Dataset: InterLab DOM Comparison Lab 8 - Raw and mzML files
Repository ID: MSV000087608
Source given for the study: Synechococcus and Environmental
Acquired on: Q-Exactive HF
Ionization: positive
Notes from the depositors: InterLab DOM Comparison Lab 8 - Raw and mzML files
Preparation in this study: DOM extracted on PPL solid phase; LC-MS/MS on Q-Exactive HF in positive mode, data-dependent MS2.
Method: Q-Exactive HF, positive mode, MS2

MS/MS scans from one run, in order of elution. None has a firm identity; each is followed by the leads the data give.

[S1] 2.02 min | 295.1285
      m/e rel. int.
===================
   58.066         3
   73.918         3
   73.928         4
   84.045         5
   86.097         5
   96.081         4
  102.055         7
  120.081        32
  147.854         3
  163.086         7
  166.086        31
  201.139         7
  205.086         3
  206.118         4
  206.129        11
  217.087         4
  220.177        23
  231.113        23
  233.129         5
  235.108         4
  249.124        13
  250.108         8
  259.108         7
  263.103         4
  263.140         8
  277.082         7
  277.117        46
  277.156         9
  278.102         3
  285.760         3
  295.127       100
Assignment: Losses from the precursor: CH3NO to 250.108, CH2O2 to 249.124, CH2O2 + H2O to 231.113, C5H7NO3 to 166.086. By mass alone: 163.086 C9H11N2O+, 120.081 C8H10N+, 102.055 C4H8NO2+, 96.081 C6H10N+. Possible markers: 120.081 (phenylalanine immonium).

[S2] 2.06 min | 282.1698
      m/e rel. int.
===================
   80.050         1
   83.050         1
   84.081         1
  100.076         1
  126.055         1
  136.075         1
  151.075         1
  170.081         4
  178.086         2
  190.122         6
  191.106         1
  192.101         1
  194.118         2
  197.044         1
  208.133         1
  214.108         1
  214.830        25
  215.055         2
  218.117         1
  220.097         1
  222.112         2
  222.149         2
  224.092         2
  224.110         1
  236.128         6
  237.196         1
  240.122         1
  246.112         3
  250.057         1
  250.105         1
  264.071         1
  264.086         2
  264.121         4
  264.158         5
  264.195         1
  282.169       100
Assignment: Likely formula C15H23NO4 ([M+H]+, ion C15H24NO4+).

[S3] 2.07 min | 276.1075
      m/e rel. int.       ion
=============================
   60.045         1
   81.034         1
   84.045         4
   96.045         4
   97.029         2
   98.060         7 C5H8NO+
   99.045         1
  109.029         3
  126.055        21 C6H8NO2+
  127.039         2
  138.055       100 C7H8NO2+
  144.065        23 C6H10NO3+
  168.065        23 C8H10NO3+
  186.076        20 C8H12NO4+
  216.862         4
  276.107        11 C11H18NO7+ precursor
Assignment: [M+H-H2O]+ of C11H19NO8, probably N-Acetylmuramic Acid, CC(=O)NC1C(O)OC(CO)C(O)C1OC(C)C(=O)O. Class: Organooxygen compounds.
Ranked candidates: 77% N-Acetylmuramic Acid, CC(=O)NC1C(O)OC(CO)C(O)C1OC(C)C(=O)O as [M+H-H2O]+; 13% CC(O)=NC1C2OCC(O2)C(O)C1OC(C)C(=O)O as [M+H]+; 10% something else

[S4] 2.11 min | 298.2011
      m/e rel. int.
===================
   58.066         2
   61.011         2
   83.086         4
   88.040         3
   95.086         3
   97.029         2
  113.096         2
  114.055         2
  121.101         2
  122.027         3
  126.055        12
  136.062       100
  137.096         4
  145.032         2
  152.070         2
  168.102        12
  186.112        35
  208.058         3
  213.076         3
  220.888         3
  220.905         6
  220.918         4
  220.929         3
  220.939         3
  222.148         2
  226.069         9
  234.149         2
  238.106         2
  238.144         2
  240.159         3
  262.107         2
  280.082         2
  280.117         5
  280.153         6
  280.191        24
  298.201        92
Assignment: Composition C16H28NO4+; not identified further.

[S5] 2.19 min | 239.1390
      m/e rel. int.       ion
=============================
   67.055         2   C5H7+
   69.034         2  C4H5O+
   83.050         4  C5H7O+
   84.081         3 C5H10N+
   89.060         9
   93.070         2   C7H9+
  110.060         2 C6H8NO+
  123.080         5 C8H11O+
  133.085         5
  133.101         3 C10H13+
  137.059         2 C8H9O2+
  149.059         3 C9H9O2+
  150.091         2 C9H12NO+
  151.076         2 C9H11O2+
  161.095         2 C11H13O+
  163.075         2 C10H11O2+
  177.090         2 C11H13O2+
  179.070         4 C10H11O3+
  179.081         3
  179.117         3 C10H15N2O+
  180.101         3
  193.086         3 C11H13O3+
  193.096         4
  193.133         8 C11H17N2O+
  194.080         3
  207.075         2
  211.107         3 C10H15N2O3+
  211.144         2 C11H19N2O2+
  221.081         4
  221.091         9
  221.116         5
  221.128        12
  221.164         3
  222.075         5
  222.112         3 C12H16NO3+
  239.138       100 C12H19N2O3+ precursor
Assignment: Composition C12H19N2O3+; not identified further.

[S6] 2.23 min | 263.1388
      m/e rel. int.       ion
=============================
   56.050         3  C3H6N+
   61.011         1
   70.066         1
   86.097         1
  104.053        14
  116.071         7 C5H10NO2+
  120.081         4 C8H10N+
  164.074         1
  189.101         1
  200.107         1
  201.004         1
  201.102         1
  202.110         1
  203.070         1
  203.081         1
  203.106         1
  203.117         1
  204.102         1
  215.138         1
  217.097         3 C12H13N2O2+
  217.122         1
  217.133         4 C13H17N2O+
  217.762         7
  218.080         1
  219.113         1
  219.149         1
  227.117         2
  230.104         2
  231.076         2
  231.112         6 C13H15N2O2+
  235.107         1
  235.144         1
  245.092         5
  245.128        56 C14H17N2O2+
  246.112         1
  263.139       100 C14H19N2O3+ precursor
Assignment: Likely formula C14H18N2O3 ([M+H]+, ion C14H19N2O3+).

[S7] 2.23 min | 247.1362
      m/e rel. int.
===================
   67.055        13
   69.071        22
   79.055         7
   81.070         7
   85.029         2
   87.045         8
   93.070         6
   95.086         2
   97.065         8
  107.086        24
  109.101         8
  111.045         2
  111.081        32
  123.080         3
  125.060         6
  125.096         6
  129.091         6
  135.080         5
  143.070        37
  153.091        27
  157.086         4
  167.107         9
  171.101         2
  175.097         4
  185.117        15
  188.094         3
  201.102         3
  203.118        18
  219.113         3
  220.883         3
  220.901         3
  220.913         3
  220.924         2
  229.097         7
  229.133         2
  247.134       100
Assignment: Formula candidates: C12H23O3S+ 0.60. Top candidate: [M+H]+ of C12H22O3S. Under C12H23O3S+: peaks explained: 185.117 C10H17O3+, 171.101 C9H15O3+, 167.107 C10H15O2+, 157.086 C8H13O3+, 153.091 C9H13O2+, 143.070 C7H11O3+, 135.080 C9H11O+, 129.091 C7H13O2+, 125.096 C8H13O+, 125.060 C7H9O2+, 123.080 C8H11O+, 111.081 C7H11O+, 111.045 C6H7O2+, 109.101 C8H13+, 107.086 C8H11+, 97.065 C6H9O+, 95.086 C7H11+, 93.070 C7H9+, 87.045 C4H7O2+, 85.029 C4H5O2+, 81.070 C6H9+, 79.055 C6H7+, 69.071 C5H9+, 67.055 C5H7+.

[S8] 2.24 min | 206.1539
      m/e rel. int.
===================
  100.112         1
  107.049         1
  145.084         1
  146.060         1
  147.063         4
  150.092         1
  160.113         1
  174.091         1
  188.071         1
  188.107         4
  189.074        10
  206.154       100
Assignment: Best ion formula, uncertain: C13H20NO+. This ion alone may not settle the call.

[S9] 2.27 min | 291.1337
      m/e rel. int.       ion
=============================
   61.917         1
   97.029         1 C5H5O2+
  127.058         1
  136.075         2 C8H10NO+
  138.055         4 C7H8NO2+
  139.058         5
  173.096         1 C12H13O+
  187.111         2 C13H15O+
  213.102         1 C13H13N2O+
  217.097         1 C12H13N2O2+
  218.104         1
  220.882         2
  220.899         3
  220.912         2
  220.922         2
  220.932         2
  227.118         1 C14H15N2O+
  229.134        12 C14H17N2O+
  231.076         2 C12H11N2O3+
  231.113        15 C13H15N2O2+
  245.092         2 C13H13N2O3+
  245.128        12 C14H17N2O2+
  245.164         1
  246.112         2 C14H16NO3+
  247.107         1
  247.144         4 C14H19N2O2+
  248.092         1 C13H14NO4+
  255.076         4
  255.112         1 C15H15N2O2+
  259.108        15 C14H15N2O3+
  263.139         2 C14H19N2O3+
  273.087         8
  273.123        18 C15H17N2O3+
  273.160         5
  274.106         1
  291.133       100 C15H19N2O4+ precursor
Assignment: Likely formula C15H18N2O4 ([M+H]+, ion C15H19N2O4+).

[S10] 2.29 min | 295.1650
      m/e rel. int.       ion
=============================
   86.097         4 C5H12N+
   91.055         2
  119.049         4
  121.065         3
  130.086         1
  132.102         2
  136.076       100 C8H10NO+
  217.097         1
  220.897         3
  220.912         1
  220.922         1
  231.113         2
  232.097         1
  235.108         1
  249.124         2
  249.160         3
  250.144         1
  251.139         1
  263.103         2
  277.082         2
  277.118        10
  277.154         5 C15H21N2O3+
  278.102         2
  278.138         3
  295.165        42 C15H23N2O4+ precursor
Assignment: Likely formula C15H22N2O4 ([M+H]+, ion C15H23N2O4+). Class: Carboxylic acids and derivatives.
Ranked candidates for C15H22N2O4 [M+H]+: 23% H-Tyr-Ile-OH, CCC(C)C(NC(=O)C(N)Cc1ccc(O)cc1)C(=O)O; 12% H-Tyr-Leu-OH, CC(C)CC(NC(=O)C(N)Cc1ccc(O)cc1)C(=O)O; 65% something else

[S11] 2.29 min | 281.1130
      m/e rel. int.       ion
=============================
   88.040         8 C3H6NO2+
   97.065         3  C6H9O+
  120.081        19 C8H10N+
  139.050         4 C6H7N2O2+
  140.058        12 C6H8N2O2+•
  147.091         4 C9H11N2+
  165.102         4 C9H13N2O+
  166.086        20 C9H12NO2+
  175.086         5 C10H11N2O+
  177.102         4 C10H13N2O+
  178.086         3 C10H12NO2+
  182.081         3 C9H12NO3+
  190.086         4 C11H12NO2+
  192.102         3 C11H14NO2+
  195.076         5 C9H11N2O3+
  200.070         6 C12H10NO2+
  217.097         4 C12H13N2O2+
  218.080         2
  218.117         4
  219.112         6 C12H15N2O2+
  219.149         4
  221.092        10 C11H13N2O3+
  221.128         3
  235.108        19 C12H15N2O3+
  235.144         5
  236.091         4 C12H14NO4+
  237.123         4 C12H17N2O3+
  245.092         9 C13H13N2O3+
  246.076         9 C13H12NO4+
  246.112         4
  249.123         4
  263.102        28 C13H15N2O4+
  263.139        22
  264.086         4 C13H14NO5+
  264.123        18
  281.112       100 C13H17N2O5+ precursor
Assignment: [M+H]+ of C13H16N2O5; a weak lead is Asp-Phe, NC(CC(=O)O)C(=O)NC(Cc1ccccc1)C(=O)O or something close to it.
Ranked candidates for C13H16N2O5 [M+H]+: 24% Asp-Phe, NC(CC(=O)O)C(=O)NC(Cc1ccccc1)C(=O)O; 76% something else

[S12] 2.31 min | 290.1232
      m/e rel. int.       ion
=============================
   72.081         4 C4H10N+
   83.050         5  C5H7O+
   84.045        11 C4H6NO+
   94.066         4  C6H8N+
   95.050         4
   96.045         4 C5H6NO+
   98.060         9 C5H8NO+
   99.044        10 C5H7O2+
  102.092         5 C5H12NO+
  107.086         5  C8H11+
  109.029         4
  112.076         6 C6H10NO+
  123.117         6  C9H15+
  126.055        36 C6H8NO2+
  137.060         5 C8H9O2+
  138.055       100 C7H8NO2+
  140.070         4
  144.066        20 C6H10NO3+
  145.050         4
  164.070         4 C9H10NO2+
  168.066        24 C8H10NO3+
  186.077        17 C8H12NO4+
  193.138         5
  202.107        12 C9H16NO4+
  216.114         6
  216.980        46
  216.993        10
  230.117         8
  232.133         4
  243.146         4
  244.132         6
  258.133         4
  272.113         6 C12H18NO6+
  272.128        13
  272.164        11
  273.123        10
Assignment: Likely formula C12H19NO7 ([M+H]+, ion C12H20NO7+).
Ranked candidates for C12H19NO7 [M+H]+: 11% CC(=O)N(C(=O)C1CC1)C1C(O)OC(CO)C(O)C1O (in silico); 3% C=C(C)C(=O)N(C(C)=O)C1C(O)OC(CO)C(O)C1O (in silico); 86% something else

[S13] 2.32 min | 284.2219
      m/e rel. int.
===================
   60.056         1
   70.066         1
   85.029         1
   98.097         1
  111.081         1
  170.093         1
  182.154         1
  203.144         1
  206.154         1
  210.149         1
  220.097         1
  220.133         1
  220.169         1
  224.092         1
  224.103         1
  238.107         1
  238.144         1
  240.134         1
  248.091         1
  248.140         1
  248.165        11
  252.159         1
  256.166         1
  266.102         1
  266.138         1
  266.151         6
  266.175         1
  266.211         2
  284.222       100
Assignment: Losses from the precursor: H2O to 266.211. By mass alone: 111.081 C7H11O+, 98.097 C6H12N+, 85.029 C4H5O2+.

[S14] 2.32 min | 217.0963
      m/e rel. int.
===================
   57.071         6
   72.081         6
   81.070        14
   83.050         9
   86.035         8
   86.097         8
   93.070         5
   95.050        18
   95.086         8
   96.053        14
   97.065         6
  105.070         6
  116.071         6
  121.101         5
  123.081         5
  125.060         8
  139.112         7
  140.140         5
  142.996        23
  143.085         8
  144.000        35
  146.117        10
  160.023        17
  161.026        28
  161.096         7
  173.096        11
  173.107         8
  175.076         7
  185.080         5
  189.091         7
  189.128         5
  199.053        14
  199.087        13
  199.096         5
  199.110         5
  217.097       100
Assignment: Losses from the precursor: H2O to 199.087, CO2 to 173.107. By mass alone: 173.107 C11H13N2+, 143.085 C11H11+, 139.112 C9H15O+, 125.060 C7H9O2+, 123.081 C8H11O+, 121.101 C9H13+, 116.071 C5H10NO2+, 105.070 C8H9+, 97.065 C6H9O+, 95.086 C7H11+, 95.050 C6H7O+, 93.070 C7H9+, 86.097 C5H12N+, 83.050 C5H7O+, 81.070 C6H9+. Possible markers: 86.097 (leucine or isoleucine immonium).

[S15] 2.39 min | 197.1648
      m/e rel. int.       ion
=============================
   57.071         2   C4H9+
   70.066         3  C4H8N+
   81.070         1   C6H9+
   82.066         1  C5H8N+
   93.070         2   C7H9+
   95.050         3  C6H7O+
   95.086         2  C7H11+
  105.070         1   C8H9+
  107.086         3  C8H11+
  109.065         1  C7H9O+
  109.101         1  C8H13+
  112.087         1
  113.964         1
  119.086         1  C9H11+
  123.081         2 C8H11O+
  124.076         2 C7H10NO+
  131.974         1
  133.065         1
  133.101         3 C10H13+
  135.081         1
  135.117         4 C10H15+
  137.060         2
  137.096         3 C9H13O+
  138.091         1 C8H12NO+
  151.076         3
  152.070         1
  155.974         1
  161.096         2
  165.091         2
  166.086         1
  179.071         3
  179.081         3
  179.107        10
  179.154        10 C11H19N2+
  182.040         1
  197.165       100 C11H21N2O+ precursor
Assignment: Best ion formula, uncertain: C11H21N2O+.
